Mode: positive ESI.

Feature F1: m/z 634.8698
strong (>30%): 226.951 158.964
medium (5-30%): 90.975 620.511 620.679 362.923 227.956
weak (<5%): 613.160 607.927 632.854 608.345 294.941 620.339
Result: Likely inorganic or metal-containing ion. Elutes at 11.2 min.

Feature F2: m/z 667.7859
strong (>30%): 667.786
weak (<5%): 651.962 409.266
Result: Likely inorganic or metal-containing ion. A better scan would help confirm this. Elutes at 11.3 min.

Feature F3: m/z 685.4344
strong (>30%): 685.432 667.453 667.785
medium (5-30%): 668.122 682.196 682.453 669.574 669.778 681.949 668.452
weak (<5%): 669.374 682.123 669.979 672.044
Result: Tentative composition C42H63NaO4P+. This ion alone may not settle the call. Much of the strong signal is not assigned to this ion. Elutes at 11.3 min.

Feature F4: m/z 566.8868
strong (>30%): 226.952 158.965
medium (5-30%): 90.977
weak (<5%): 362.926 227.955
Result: Likely inorganic or metal-containing ion. Elutes at 11.4 min.

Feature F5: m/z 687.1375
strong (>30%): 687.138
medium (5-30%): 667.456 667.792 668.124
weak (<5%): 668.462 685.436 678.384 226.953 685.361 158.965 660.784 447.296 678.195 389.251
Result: Likely inorganic or metal-containing ion. A better scan would help confirm this. Elutes at 11.5 min.

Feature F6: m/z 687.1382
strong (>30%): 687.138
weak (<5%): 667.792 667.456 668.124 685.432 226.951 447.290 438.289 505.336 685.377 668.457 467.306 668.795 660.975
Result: Likely inorganic or metal-containing ion. A better scan would help confirm this. Elutes at 11.5 min.

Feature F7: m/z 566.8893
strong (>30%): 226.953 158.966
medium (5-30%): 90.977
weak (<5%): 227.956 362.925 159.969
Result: Likely inorganic or metal-containing ion. Elutes at 11.6 min.

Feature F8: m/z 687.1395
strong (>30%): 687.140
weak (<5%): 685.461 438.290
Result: Likely inorganic or metal-containing ion. A better scan would help confirm this. Elutes at 11.6 min.

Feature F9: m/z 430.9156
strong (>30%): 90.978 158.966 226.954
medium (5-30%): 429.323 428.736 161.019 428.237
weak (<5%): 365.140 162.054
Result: Likely inorganic or metal-containing ion. Elutes at 11.6 min.

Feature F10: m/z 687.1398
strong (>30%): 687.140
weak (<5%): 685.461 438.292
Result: Likely inorganic or metal-containing ion. A better scan would help confirm this. Elutes at 11.6 min.

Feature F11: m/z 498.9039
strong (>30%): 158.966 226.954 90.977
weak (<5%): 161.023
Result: Likely salt cluster ion: C7H3O10F6Na6+. Elutes at 11.6 min.

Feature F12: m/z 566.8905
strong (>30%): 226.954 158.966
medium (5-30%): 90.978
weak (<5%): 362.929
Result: Likely inorganic or metal-containing ion. Elutes at 11.7 min.

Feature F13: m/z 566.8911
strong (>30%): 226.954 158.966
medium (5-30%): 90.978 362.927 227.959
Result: Likely inorganic or metal-containing ion. Elutes at 11.7 min.

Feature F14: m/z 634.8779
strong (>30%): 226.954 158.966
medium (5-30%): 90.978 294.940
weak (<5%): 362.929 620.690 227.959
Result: Likely inorganic or metal-containing ion. Elutes at 11.7 min.

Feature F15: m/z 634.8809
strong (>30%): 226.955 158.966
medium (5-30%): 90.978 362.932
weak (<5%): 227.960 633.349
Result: Likely inorganic or metal-containing ion. Elutes at 11.8 min.

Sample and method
Sample origin: Homo sapiens
Acquired on: impact
Sample metadata: method: C18 reverse phase, positive ESI, Bruker Maxis Impact; clinical group: type 1 diabetes; extract: methanol-water (1:1); material: feces
Project: SEED Grants - - Fecal
Keywords: GNPS, SEED Grants, Metabolomics, Fecal
